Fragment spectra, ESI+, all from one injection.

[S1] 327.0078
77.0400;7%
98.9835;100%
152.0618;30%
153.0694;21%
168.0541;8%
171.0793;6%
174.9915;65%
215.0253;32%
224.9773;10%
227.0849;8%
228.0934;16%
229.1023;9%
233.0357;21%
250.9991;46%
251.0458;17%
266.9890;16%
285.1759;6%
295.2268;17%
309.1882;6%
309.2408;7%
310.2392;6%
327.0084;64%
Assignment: Best ion formula, uncertain: C9H19Cl3O4P+. This spectrum alone may not be enough to confirm it. Observed at 587 s.

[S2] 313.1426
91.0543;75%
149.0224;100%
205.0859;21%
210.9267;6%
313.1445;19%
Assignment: Peaks explained: 205.0859 C12H13O3+, 149.0224 C8H5O3+, 91.0543 C7H7+. Likely Benzyl butyl phthalate, CCCCOC(=O)c1ccccc1C(=O)OCc1ccccc1 or a close isomer (C19H20O4, [M+H]+). Observed at 591 s.
Candidates for C19H20O4 [M+H]+, with the chance of each: Benzyl butyl phthalate, CCCCOC(=O)c1ccccc1C(=O)OCc1ccccc1 90%; none of these 10%

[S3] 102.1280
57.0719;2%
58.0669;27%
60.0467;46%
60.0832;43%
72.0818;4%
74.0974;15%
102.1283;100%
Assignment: Best ion formula, uncertain: C6H16N+. Much of the strong signal is not assigned to this ion. Observed at 641 s.

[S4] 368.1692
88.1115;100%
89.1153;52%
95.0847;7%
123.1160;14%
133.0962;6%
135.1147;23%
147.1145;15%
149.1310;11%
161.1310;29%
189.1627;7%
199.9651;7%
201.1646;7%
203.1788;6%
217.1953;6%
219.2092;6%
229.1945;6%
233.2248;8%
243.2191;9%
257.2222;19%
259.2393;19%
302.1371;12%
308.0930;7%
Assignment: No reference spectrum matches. No confident formula. Fragments with one fitting formula: 123.1160 C9H15+, 95.0847 C7H11+, 88.1115 C5H14N+. Observed at 665 s.

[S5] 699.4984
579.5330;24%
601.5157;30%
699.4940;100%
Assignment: Main product ions: 601.5157 C37H70NaO4+, 579.5330 C35H72NaO4+. C37H73NaO8P+; most likely C37H73O8P as [M+Na]+. No structure assigned. Class: Glycerophospholipids. Observed at 666 s.

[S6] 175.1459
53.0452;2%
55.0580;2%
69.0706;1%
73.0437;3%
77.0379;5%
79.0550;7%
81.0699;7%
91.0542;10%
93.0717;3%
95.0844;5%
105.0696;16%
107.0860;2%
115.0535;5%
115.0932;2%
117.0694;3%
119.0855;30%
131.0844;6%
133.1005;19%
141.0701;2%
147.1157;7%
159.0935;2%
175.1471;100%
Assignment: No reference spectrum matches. No confident formula. Fragments with one fitting formula: 133.1005 C10H13+, 105.0696 C8H9+, 81.0699 C6H9+. Observed at 667 s.

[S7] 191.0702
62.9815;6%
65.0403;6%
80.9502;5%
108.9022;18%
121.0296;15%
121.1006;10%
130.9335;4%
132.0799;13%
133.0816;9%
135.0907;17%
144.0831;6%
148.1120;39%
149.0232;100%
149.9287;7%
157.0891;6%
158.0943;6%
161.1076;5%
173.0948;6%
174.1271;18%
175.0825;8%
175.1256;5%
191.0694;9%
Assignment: Best ion formula, uncertain: C11H11O3+. This spectrum alone may not be enough to confirm it. Observed at 680 s.

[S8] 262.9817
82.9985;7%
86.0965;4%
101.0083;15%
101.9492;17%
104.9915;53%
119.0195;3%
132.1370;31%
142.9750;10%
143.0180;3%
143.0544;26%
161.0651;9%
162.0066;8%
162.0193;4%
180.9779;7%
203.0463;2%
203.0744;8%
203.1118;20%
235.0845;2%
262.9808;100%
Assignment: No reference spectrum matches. No confident formula. Observed at 683 s.

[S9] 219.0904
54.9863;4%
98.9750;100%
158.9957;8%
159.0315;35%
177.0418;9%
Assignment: Likely metal adduct ion. Observed at 690 s.

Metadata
Sample metadata: material: lipid standards; run type: standard
Data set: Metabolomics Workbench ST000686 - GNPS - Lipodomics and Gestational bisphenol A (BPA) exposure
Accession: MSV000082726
